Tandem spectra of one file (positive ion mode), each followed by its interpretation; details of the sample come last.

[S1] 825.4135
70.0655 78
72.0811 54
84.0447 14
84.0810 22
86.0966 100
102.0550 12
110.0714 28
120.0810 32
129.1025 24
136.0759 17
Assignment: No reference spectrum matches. No formula scored well. Small ions: 136.0759 C8H10NO+, 129.1025 C6H13N2O+, 120.0810 C8H10N+, 110.0714 C5H8N3+, 102.0550 C4H8NO2+, 86.0966 C5H12N+, 84.0810 C5H10N+, 84.0447 C4H6NO+, 72.0811 C4H10N+, 70.0655 C4H8N+. Often a marker: 136.0759 (tyrosine immonium), 120.0810 (phenylalanine immonium), 110.0714 (histidine immonium); isomers are possible. Observed at 3.5 min.

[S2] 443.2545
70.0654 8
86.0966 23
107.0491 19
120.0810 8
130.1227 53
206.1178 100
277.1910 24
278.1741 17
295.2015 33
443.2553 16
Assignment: Ion C25H35N2O5+, likely [M+H]+ of C25H34N2O5; structure open. Observed at 3.3 min.
Peak formulas, by exact mass: 443.2553 precursor; 295.2015 C16H27N2O3+; 278.1741 C16H24NO3+; 277.1910 C16H25N2O2+; 206.1178 C12H16NO2+; 130.1227 C7H16NO+; 120.0810 C8H10N+; 107.0491 C7H7O+; 86.0966 C5H12N+; 70.0654 C4H8N+
Ranked candidates for C25H34N2O5 [M+H]+: O=C(CCc1ccc(O)cc1)NCCCN(CCCCO)C(=O)CCc1ccc(O)cc1 (in silico), p=0.18; something else, p=0.82

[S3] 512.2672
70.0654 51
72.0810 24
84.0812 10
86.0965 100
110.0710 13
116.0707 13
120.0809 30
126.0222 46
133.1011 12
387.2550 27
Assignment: Ion C26H42NO7S+, likely [M+H]+ of C26H41NO7S; structure open. Class: Steroids and steroid derivatives. A better scan would help confirm this. Observed at 4.0 min.
Peak formulas, by exact mass: 133.1011 C10H13+; 126.0222 C2H8NO3S+; 120.0809 C8H10N+; 116.0707 C5H10NO2+; 86.0965 C5H12N+; 84.0812 C5H10N+; 72.0810 C4H10N+; 70.0654 C4H8N+

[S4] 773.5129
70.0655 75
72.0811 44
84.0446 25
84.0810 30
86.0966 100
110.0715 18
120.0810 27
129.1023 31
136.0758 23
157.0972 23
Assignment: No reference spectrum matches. No formula scored well. Small ions: 157.0972 C7H13N2O2+, 136.0758 C8H10NO+, 129.1023 C6H13N2O+, 120.0810 C8H10N+, 110.0715 C5H8N3+, 86.0966 C5H12N+, 84.0810 C5H10N+, 84.0446 C4H6NO+, 72.0811 C4H10N+, 70.0655 C4H8N+. Often a marker: 136.0758 (tyrosine immonium), 120.0810 (phenylalanine immonium), 110.0715 (histidine immonium); isomers are possible. Observed at 3.8 min.

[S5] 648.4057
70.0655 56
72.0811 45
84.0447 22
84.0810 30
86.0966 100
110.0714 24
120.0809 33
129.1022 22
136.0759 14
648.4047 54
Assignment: Ion C30H55N7NaO7+, likely [M+Na]+ of C30H55N7O7; structure open. This ion alone may not settle the call. Observed at 3.8 min.
Peak formulas, by exact mass: 648.4047 precursor; 136.0759 C8H10NO+; 129.1022 C6H13N2O+; 120.0809 C8H10N+; 110.0714 C5H8N3+; 86.0966 C5H12N+; 84.0810 C5H10N+; 84.0447 C4H6NO+; 72.0811 C4H10N+; 70.0655 C4H8N+

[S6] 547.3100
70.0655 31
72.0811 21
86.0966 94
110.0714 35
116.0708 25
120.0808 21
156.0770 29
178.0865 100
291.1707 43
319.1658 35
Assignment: Ion C28H43N4O7+, likely [M+H]+ of C28H42N4O7; structure open. A better scan would help confirm this. Observed at 3.6 min.
Peak formulas, by exact mass: 319.1658 C17H23N2O4+; 291.1707 C16H23N2O3+; 178.0865 C10H12NO2+; 156.0770 C6H10N3O2+; 120.0808 C8H10N+; 116.0708 C5H10NO2+; 110.0714 C5H8N3+; 86.0966 C5H12N+; 72.0811 C4H10N+; 70.0655 C4H8N+

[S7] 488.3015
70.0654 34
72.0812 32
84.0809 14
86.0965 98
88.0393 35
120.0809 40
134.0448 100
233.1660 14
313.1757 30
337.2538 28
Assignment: Ion C28H42NO6+, likely [M+H-2H2O]+ of C28H45NO8; structure open. Observed at 4.0 min.
Peak formulas, by exact mass: 337.2538 C24H33O+; 134.0448 C4H8NO4+; 120.0809 C8H10N+; 88.0393 C3H6NO2+; 86.0965 C5H12N+; 84.0809 C5H10N+; 72.0812 C4H10N+; 70.0654 C4H8N+
Ranked candidates: 7-oxoasparaginolithocholic acid, CC(CCC(=O)NC(CC(=O)O)C(=O)O)C1CCC2C3C(=O)CC4CC(O)CCC4(C)C3CCC12C as [M+H-H2O]+, p=0.07; Asp-bMCA, CC(CCC(=O)NC(CC(=O)O)C(=O)O)C1CCC2C3C(O)C(O)C4CC(O)CCC4(C)C3CCC12C as [M+H-2H2O]+ (in silico), p=0.05; something else, p=0.88

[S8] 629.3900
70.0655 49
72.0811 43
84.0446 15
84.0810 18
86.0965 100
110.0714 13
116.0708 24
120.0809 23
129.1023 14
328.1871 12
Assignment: Best ion formula, uncertain: C29H53N6O9+. A better scan would help confirm this. Observed at 3.3 min.
Peak formulas, by exact mass: 328.1871 C15H26N3O5+; 129.1023 C6H13N2O+; 120.0809 C8H10N+; 116.0708 C5H10NO2+; 110.0714 C5H8N3+; 86.0965 C5H12N+; 84.0810 C5H10N+; 84.0446 C4H6NO+; 72.0811 C4H10N+; 70.0655 C4H8N+

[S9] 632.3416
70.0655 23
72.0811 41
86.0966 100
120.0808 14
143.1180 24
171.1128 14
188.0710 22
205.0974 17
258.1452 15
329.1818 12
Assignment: Best ion formula, uncertain: C30H46N7O8+. Observed at 3.3 min.
Peak formulas, by exact mass: 329.1818 C14H25N4O5+; 205.0974 C11H13N2O2+; 188.0710 C11H10NO2+; 171.1128 C8H15N2O2+; 143.1180 C7H15N2O+; 120.0808 C8H10N+; 86.0966 C5H12N+; 72.0811 C4H10N+; 70.0655 C4H8N+

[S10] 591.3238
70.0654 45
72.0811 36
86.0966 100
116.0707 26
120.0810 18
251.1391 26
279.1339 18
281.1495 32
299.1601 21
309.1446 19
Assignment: Ion C26H47N4O11+, likely [M+H]+ of C26H46N4O11; structure open. A better scan would help confirm this. Observed at 2.9 min.
Peak formulas, by exact mass: 309.1446 C15H21N2O5+; 299.1601 C14H23N2O5+; 281.1495 C14H21N2O4+; 279.1339 C14H19N2O4+; 251.1391 C13H19N2O3+; 120.0810 C8H10N+; 116.0707 C5H10NO2+; 86.0966 C5H12N+; 72.0811 C4H10N+; 70.0654 C4H8N+

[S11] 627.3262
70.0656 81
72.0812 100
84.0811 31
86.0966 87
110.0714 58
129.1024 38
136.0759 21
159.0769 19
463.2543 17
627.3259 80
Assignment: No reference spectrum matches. No formula scored well. Small ions: 159.0769 C6H11N2O3+, 136.0759 C8H10NO+, 129.1024 C6H13N2O+, 110.0714 C5H8N3+, 86.0966 C5H12N+, 84.0811 C5H10N+, 72.0812 C4H10N+, 70.0656 C4H8N+. Often a marker: 136.0759 (tyrosine immonium), 110.0714 (histidine immonium), 86.0966 (leucine or isoleucine immonium); isomers are possible. Observed at 2.8 min.

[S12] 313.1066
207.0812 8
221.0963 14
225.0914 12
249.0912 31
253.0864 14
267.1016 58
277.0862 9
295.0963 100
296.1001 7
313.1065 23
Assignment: Ion C18H17O5+, likely [M+H]+ of C18H16O5; structure open. Observed at 3.4 min.
Peak formulas, by exact mass: 313.1065 precursor; 295.0963 C18H15O4+ loss of H2O; 277.0862 C18H13O3+ loss of 2 H2O; 267.1016 C17H15O3+ loss of CH2O2; 253.0864 C16H13O3+ loss of C2H4O2; 249.0912 C17H13O2+ loss of CH2O2 + H2O; 225.0914 C15H13O2+ loss of C3H4O3; 221.0963 C16H13O+ loss of C2H4O4; 207.0812 C15H11O+

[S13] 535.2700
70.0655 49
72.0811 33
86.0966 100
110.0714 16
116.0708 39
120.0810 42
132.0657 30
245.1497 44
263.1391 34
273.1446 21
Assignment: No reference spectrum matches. No formula scored well. Small ions: 132.0657 C5H10NO3+, 120.0810 C8H10N+, 116.0708 C5H10NO2+, 110.0714 C5H8N3+, 86.0966 C5H12N+, 72.0811 C4H10N+, 70.0655 C4H8N+. Often a marker: 120.0810 (phenylalanine immonium), 110.0714 (histidine immonium), 86.0966 (leucine or isoleucine immonium); isomers are possible. Observed at 3.2 min.

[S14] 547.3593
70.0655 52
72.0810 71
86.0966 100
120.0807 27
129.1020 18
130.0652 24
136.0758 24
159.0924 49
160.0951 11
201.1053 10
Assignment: Best ion formula, uncertain: C30H48N3O6+. The selected precursor is its M+1 isotope peak. Observed at 4.0 min.

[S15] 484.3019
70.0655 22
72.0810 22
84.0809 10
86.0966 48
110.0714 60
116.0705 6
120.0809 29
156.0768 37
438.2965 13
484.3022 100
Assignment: Best ion formula, uncertain: C24H42N3O7+. The call may need more than this one scan. Observed at 3.6 min.
Peak formulas, by exact mass: 484.3022 precursor; 438.2965 C23H40N3O5+ loss of CH2O2; 156.0768 C6H10N3O2+; 120.0809 C8H10N+; 116.0705 C5H10NO2+; 110.0714 C5H8N3+; 86.0966 C5H12N+; 84.0809 C5H10N+; 72.0810 C4H10N+; 70.0655 C4H8N+

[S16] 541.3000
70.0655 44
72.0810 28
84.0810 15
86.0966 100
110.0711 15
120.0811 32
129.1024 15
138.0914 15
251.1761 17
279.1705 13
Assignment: Best ion formula, uncertain: C29H41N4O6+. A better scan would help confirm this. Observed at 3.7 min.
Peak formulas, by exact mass: 279.1705 C15H23N2O3+; 251.1761 C14H23N2O2+; 138.0914 C8H12NO+; 129.1024 C6H13N2O+; 120.0811 C8H10N+; 110.0711 C5H8N3+; 86.0966 C5H12N+; 84.0810 C5H10N+; 72.0810 C4H10N+; 70.0655 C4H8N+

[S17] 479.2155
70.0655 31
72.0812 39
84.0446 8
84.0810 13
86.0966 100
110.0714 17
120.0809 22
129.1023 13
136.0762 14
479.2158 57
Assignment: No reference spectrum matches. No formula scored well. Small ions: 136.0762 C8H10NO+, 129.1023 C6H13N2O+, 120.0809 C8H10N+, 110.0714 C5H8N3+, 86.0966 C5H12N+, 84.0810 C5H10N+, 84.0446 C4H6NO+, 72.0812 C4H10N+, 70.0655 C4H8N+. Often a marker: 120.0809 (phenylalanine immonium), 110.0714 (histidine immonium), 86.0966 (leucine or isoleucine immonium); isomers are possible. Observed at 3.3 min.

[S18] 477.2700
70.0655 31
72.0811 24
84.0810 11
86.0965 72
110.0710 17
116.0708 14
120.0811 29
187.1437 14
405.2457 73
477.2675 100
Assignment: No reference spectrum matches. No formula scored well. Small ions: 120.0811 C8H10N+, 116.0708 C5H10NO2+, 110.0710 C5H8N3+, 86.0965 C5H12N+, 84.0810 C5H10N+, 72.0811 C4H10N+, 70.0655 C4H8N+. Often a marker: 120.0811 (phenylalanine immonium), 110.0710 (histidine immonium), 84.0810 (lysine or pipecolate immonium); isomers are possible. Observed at 3.8 min.

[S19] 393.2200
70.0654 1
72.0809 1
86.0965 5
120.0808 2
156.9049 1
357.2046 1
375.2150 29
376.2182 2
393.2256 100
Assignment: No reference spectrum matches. No formula scored well. Small ions: 120.0808 C8H10N+, 86.0965 C5H12N+. Often a marker: 86.0965 (leucine or isoleucine immonium); isomers are possible. Observed at 3.9 min.

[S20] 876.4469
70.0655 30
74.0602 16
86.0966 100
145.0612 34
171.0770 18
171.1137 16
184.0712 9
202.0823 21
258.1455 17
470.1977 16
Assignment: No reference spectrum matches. No formula scored well. Small ions: 145.0612 C5H9N2O3+, 86.0966 C5H12N+, 74.0602 C3H8NO+, 70.0655 C4H8N+. Often a marker: 70.0655 (proline immonium); isomers are possible. Observed at 2.8 min.

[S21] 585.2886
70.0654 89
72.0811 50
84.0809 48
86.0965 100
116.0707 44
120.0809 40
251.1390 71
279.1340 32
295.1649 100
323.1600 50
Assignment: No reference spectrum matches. No formula scored well. Small ions: 120.0809 C8H10N+, 116.0707 C5H10NO2+, 86.0965 C5H12N+, 84.0809 C5H10N+, 72.0811 C4H10N+, 70.0654 C4H8N+. Often a marker: 120.0809 (phenylalanine immonium), 86.0965 (leucine or isoleucine immonium), 84.0809 (lysine or pipecolate immonium); isomers are possible. Observed at 3.0 min.

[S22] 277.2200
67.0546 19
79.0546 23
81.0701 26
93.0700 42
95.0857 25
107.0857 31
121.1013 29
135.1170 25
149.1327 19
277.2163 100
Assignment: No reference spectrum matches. Ranked ion formulas (unconfirmed): C15H33O2S+ (score 0.12, explains 92%). Small ions: 67.0546 C5H7+. Observed at 3.7 min.

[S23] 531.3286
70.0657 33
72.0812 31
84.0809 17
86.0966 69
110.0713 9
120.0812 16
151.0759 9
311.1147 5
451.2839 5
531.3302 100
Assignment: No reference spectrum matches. Ranked ion formulas (unconfirmed): C27H43N6O5+ (score 0.26, explains 86%). Small ions: 151.0759 C9H11O2+, 120.0812 C8H10N+, 110.0713 C5H8N3+, 86.0966 C5H12N+, 84.0809 C5H10N+, 72.0812 C4H10N+, 70.0657 C4H8N+. Often a marker: 120.0812 (phenylalanine immonium), 86.0966 (leucine or isoleucine immonium), 84.0809 (lysine or pipecolate immonium); isomers are possible. Observed at 4.0 min.

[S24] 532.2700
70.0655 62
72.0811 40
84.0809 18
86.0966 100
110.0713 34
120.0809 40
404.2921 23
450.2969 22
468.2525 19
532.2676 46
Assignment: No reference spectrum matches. Ranked ion formulas (unconfirmed): C24H42N3O8S+ (score 0.18, explains 95%). Small ions: 120.0809 C8H10N+, 110.0713 C5H8N3+, 86.0966 C5H12N+, 84.0809 C5H10N+, 72.0811 C4H10N+, 70.0655 C4H8N+. Often a marker: 120.0809 (phenylalanine immonium), 110.0713 (histidine immonium), 86.0966 (leucine or isoleucine immonium); isomers are possible. Observed at 3.7 min.

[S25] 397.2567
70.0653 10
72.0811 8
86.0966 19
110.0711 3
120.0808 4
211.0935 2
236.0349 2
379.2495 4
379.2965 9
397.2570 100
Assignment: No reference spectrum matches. No formula scored well. Small ions: 120.0808 C8H10N+, 110.0711 C5H8N3+, 86.0966 C5H12N+, 72.0811 C4H10N+, 70.0653 C4H8N+. Often a marker: 120.0808 (phenylalanine immonium), 86.0966 (leucine or isoleucine immonium), 70.0653 (proline immonium); isomers are possible. Observed at 3.7 min.

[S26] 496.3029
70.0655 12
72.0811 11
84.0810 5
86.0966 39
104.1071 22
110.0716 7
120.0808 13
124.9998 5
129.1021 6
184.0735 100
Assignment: Ion C23H47NO8P+, likely [M+H]+ of C23H46NO8P; structure open. Class: Glycerophospholipids. Observed at 3.7 min.
Peak formulas, by exact mass: 184.0735 C5H15NO4P+; 124.9998 C2H6O4P+; 120.0808 C8H10N+; 104.1071 C5H14NO+; 86.0966 C5H12N+; 84.0810 C5H10N+; 72.0811 C4H10N+; 70.0655 C4H8N+

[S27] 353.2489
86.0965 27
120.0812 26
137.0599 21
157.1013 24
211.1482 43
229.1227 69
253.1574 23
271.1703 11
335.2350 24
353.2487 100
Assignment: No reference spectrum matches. No formula scored well. Small ions: 157.1013 C12H13+, 120.0812 C8H10N+, 86.0965 C5H12N+. Often a marker: 120.0812 (phenylalanine immonium), 86.0965 (leucine or isoleucine immonium); isomers are possible. Observed at 3.6 min.

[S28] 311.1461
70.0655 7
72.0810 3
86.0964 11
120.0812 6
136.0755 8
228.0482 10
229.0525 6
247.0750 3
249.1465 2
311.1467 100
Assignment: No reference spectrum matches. No formula scored well. Small ions: 86.0964 C5H12N+, 72.0810 C4H10N+, 70.0655 C4H8N+. Often a marker: 86.0964 (leucine or isoleucine immonium), 70.0655 (proline immonium); isomers are possible. Observed at 3.2 min.

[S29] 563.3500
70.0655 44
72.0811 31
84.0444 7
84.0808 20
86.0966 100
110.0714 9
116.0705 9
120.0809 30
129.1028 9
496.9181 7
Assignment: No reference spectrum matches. No formula scored well. Small ions: 129.1028 C6H13N2O+, 120.0809 C8H10N+, 116.0705 C5H10NO2+, 110.0714 C5H8N3+, 86.0966 C5H12N+, 84.0808 C5H10N+, 84.0444 C4H6NO+, 72.0811 C4H10N+, 70.0655 C4H8N+. Often a marker: 120.0809 (phenylalanine immonium), 86.0966 (leucine or isoleucine immonium), 84.0808 (lysine or pipecolate immonium); isomers are possible. Observed at 4.1 min.

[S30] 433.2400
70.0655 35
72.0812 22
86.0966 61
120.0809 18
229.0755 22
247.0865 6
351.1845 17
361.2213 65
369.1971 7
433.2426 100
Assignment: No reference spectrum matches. No formula scored well. Small ions: 120.0809 C8H10N+, 86.0966 C5H12N+, 72.0812 C4H10N+, 70.0655 C4H8N+. Often a marker: 120.0809 (phenylalanine immonium), 86.0966 (leucine or isoleucine immonium), 70.0655 (proline immonium); isomers are possible. Observed at 3.7 min.

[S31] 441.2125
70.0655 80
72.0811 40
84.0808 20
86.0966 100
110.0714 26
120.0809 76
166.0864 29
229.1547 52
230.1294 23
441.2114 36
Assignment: Ion C23H29N4O5+, likely [M+H]+ of C23H28N4O5; structure open. A better scan would help confirm this. Observed at 3.0 min.
Peak formulas, by exact mass: 441.2114 precursor; 230.1294 C13H16N3O+; 229.1547 C11H21N2O3+; 166.0864 C9H12NO2+; 120.0809 C8H10N+; 110.0714 C5H8N3+; 86.0966 C5H12N+; 84.0808 C5H10N+; 72.0811 C4H10N+; 70.0655 C4H8N+

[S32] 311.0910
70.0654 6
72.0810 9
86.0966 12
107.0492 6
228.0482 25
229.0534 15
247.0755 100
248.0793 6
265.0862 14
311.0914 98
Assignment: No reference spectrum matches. No formula scored well. Neutral losses: CH2O2 to 265.0862, CH2O2 + H2O to 247.0755. Small ions: 107.0492 C7H7O+, 86.0966 C5H12N+, 72.0810 C4H10N+, 70.0654 C4H8N+. Observed at 3.2 min.

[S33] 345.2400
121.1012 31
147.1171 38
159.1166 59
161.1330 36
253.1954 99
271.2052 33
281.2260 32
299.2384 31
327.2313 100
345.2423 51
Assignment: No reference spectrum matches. No formula scored well. Small ions: 161.1330 C12H17+, 147.1171 C11H15+, 121.1012 C9H13+. Observed at 4.1 min.

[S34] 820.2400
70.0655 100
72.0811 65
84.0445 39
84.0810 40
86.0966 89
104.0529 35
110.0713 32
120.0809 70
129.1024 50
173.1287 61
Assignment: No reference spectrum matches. No formula scored well. Small ions: 173.1287 C8H17N2O2+, 129.1024 C6H13N2O+, 120.0809 C8H10N+, 110.0713 C5H8N3+, 86.0966 C5H12N+, 84.0810 C5H10N+, 84.0445 C4H6NO+, 72.0811 C4H10N+, 70.0655 C4H8N+. Often a marker: 120.0809 (phenylalanine immonium), 110.0713 (histidine immonium), 86.0966 (leucine or isoleucine immonium); isomers are possible. Observed at 3.9 min.

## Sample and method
Organism or sample type: Mus musculus
MS platform: Q Exactive
Study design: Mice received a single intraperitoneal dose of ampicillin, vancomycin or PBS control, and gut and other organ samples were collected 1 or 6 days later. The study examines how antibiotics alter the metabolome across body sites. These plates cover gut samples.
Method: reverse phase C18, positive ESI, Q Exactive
Extract: methanol-water (1:1)
Project: ABX 3D Mouse Plates 1-16
MassIVE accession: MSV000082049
